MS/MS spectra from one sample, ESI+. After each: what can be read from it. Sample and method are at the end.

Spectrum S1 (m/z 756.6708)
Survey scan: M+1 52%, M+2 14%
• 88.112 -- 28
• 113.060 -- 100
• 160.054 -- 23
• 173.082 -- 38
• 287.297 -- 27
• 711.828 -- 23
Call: Tentative composition C45H90NO7+. A better scan would help confirm this. Retention time: 17.7 min. Energy setting: 30.
Peak formulas, by exact mass: 113.060 C6H9O2+

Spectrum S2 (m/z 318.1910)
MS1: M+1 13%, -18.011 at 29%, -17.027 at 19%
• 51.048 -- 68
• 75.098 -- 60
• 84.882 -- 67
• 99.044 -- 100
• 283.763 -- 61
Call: Tentative composition C15H28NO6+. A better scan would help confirm this. Some main peaks are unassigned, so the spectrum may be mixed. Retention time: 17.7 min. Energy setting: 30.

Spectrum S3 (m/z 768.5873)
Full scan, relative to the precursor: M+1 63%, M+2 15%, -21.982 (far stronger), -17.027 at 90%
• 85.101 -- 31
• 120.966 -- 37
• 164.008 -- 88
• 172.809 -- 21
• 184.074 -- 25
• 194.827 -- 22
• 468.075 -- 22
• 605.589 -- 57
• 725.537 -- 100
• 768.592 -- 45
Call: Ion formula C42H84NNaO7P+; adduct and structure open. Another ion of the same compound would help confirm this. Retention time: 17.7 min. Energy setting: 30.

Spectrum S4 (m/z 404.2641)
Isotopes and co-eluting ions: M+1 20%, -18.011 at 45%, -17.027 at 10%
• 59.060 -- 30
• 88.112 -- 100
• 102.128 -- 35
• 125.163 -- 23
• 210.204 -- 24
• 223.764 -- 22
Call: Tentative composition C20H38NO7+. Another ion of the same compound would help confirm this. Retention time: 17.7 min. Energy setting: 30.
Peak formulas, by exact mass: 88.112 C5H14N+; 102.128 C6H16N+

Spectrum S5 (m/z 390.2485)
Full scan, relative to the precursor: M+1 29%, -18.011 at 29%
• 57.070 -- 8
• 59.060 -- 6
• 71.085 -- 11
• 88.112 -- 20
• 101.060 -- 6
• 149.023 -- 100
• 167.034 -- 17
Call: Fragments with one fitting formula: 101.060 C5H9O2+, 88.112 C5H14N+, 71.085 C5H11+, 59.060 C2H7N2+, 57.070 C4H9+. Retention time: 17.7 min. Energy setting: 30.

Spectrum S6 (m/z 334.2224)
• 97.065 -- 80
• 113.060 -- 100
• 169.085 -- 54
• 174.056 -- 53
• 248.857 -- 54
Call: Tentative composition C16H32NO6+. The spectrum may be mixed. Retention time: 17.7 min. Energy setting: 30.
Peak formulas, by exact mass: 97.065 C6H9O+; 113.060 C6H9O2+; 169.085 C9H13O3+

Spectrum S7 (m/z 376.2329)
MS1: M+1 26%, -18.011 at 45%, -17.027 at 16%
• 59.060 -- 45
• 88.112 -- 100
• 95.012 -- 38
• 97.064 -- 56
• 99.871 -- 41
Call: Tentative composition C18H34NO7+. A better scan would help confirm this. Retention time: 17.7 min. Energy setting: 30.
Peak formulas, by exact mass: 88.112 C5H14N+; 95.012 C5H3O2+; 97.064 C6H9O+

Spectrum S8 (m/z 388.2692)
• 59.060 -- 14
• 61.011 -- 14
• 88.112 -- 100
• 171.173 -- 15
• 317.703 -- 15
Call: Tentative composition C20H38NO6+. A better scan would help confirm this. The spectrum may be mixed. Retention time: 17.7 min. Energy setting: 30.
Peak formulas, by exact mass: 88.112 C5H14N+

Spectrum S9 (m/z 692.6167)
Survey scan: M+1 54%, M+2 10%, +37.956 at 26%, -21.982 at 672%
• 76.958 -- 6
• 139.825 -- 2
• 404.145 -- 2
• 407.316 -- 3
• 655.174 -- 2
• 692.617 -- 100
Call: Ion formula C41H83NNaO5+; adduct and structure open. Another ion of the same compound would help confirm this. Retention time: 17.7 min. Energy setting: 30.

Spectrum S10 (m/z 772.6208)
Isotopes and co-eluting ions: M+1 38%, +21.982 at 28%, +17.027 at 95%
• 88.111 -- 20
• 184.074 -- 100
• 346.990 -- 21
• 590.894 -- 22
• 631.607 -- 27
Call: Tentative composition C44H87NO7P+. Retention time: 17.7 min. Energy setting: 30.

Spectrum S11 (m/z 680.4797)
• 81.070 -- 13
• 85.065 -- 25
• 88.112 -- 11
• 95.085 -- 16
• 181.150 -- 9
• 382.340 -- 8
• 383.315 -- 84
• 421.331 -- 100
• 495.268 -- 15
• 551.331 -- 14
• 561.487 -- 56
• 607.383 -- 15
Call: Tentative composition C42H67NO4P+. A better scan would help confirm this. The spectrum may be mixed. Retention time: 17.7 min. Energy setting: 30.

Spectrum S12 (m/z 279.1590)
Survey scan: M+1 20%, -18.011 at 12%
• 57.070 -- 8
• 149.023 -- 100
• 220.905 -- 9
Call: C16H23O4+; most likely C16H22O4 as [M+H]+. No structure assigned. Retention time: 17.7 min. Energy setting: 30.
Peak formulas, by exact mass: 57.070 C4H9+; 149.023 C8H5O3+
Possible structures for C16H22O4 [M+H]+ (probability): Dibutyl phthalate, CCCCOC(=O)c1ccccc1C(=O)OCCCC 0.32; Diisobutyl phthalate, CC(C)COC(=O)c1ccccc1C(=O)OCC(C)C 0.10; Octyl hydrogen phthalate, CCCCCCCCOC(=O)c1ccccc1C(=O)O 0.09; other 0.49

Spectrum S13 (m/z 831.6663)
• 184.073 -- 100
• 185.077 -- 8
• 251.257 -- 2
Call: Likely the lipid PC 39:1 (C47H92NO8P, [M+H]+). The selected precursor is its M+1 isotope peak. The spectrum may be mixed. Retention time: 17.7 min. Energy setting: 30.

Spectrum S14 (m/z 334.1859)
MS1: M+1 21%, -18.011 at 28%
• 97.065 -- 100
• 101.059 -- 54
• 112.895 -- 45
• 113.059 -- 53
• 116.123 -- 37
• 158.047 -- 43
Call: Tentative composition C15H28NO7+. A better scan would help confirm this. Retention time: 17.7 min. Energy setting: 30.
Peak formulas, by exact mass: 97.065 C6H9O+; 101.059 C5H9O2+; 113.059 C6H9O2+

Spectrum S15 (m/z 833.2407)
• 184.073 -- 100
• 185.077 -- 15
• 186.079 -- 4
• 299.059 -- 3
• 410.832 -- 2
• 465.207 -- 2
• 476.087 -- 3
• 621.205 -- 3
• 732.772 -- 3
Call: Reads as siloxane background ion. A better scan would help confirm this. The spectrum may be mixed. Retention time: 17.7 min. Energy setting: 30.

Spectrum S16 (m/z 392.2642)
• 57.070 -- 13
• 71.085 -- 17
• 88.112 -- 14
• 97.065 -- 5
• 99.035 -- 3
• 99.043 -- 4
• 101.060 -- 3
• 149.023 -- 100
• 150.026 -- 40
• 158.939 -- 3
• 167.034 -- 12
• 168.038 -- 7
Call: Tentative composition C19H38NO7+. Another ion of the same compound would help confirm this. The spectrum may be mixed. Retention time: 17.7 min. Energy setting: 30.
Peak formulas, by exact mass: 57.070 C4H9+; 71.085 C5H11+; 88.112 C5H14N+; 97.065 C6H9O+; 149.023 C8H5O3+; 167.034 C8H7O4+

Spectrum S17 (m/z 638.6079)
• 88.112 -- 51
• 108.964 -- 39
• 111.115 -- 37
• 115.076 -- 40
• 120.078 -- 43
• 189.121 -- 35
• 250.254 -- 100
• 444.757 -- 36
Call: Tentative composition C40H80NO4+. The spectrum may be mixed. Retention time: 17.7 min. Energy setting: 30.

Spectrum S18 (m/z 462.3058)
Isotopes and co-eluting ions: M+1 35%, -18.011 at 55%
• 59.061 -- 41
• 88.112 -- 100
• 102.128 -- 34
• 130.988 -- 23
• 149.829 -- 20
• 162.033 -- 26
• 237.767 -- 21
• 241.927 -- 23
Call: Fragments with one fitting formula: 102.128 C6H16N+, 88.112 C5H14N+, 59.061 C2H7N2+. Retention time: 17.7 min. Energy setting: 30.

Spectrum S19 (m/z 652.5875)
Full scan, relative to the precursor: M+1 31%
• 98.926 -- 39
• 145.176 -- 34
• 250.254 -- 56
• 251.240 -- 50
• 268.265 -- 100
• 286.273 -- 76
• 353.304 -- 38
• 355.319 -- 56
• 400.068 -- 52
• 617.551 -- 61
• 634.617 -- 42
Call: Tentative composition C40H78NO5+. Retention time: 17.7 min. Energy setting: 30.

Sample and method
Source: Caenorhabditis elegans
Mass spectrometer: Thermo Orbitrap ID-X Tribrid
This injection: time: day 1 adult; genotype: osm-8(dr170) ptr-23(dr180) double mutant; method: positive mode lipidomics, C18; material: whole worms (day 1 adults); medium: NGM plates with OP50, 51 mM NaCl; chromatography: Reversed phase; Thermo Accucore Vanquish C18+ UHPLC (100 x 2.1mm, 1.5um)
Title: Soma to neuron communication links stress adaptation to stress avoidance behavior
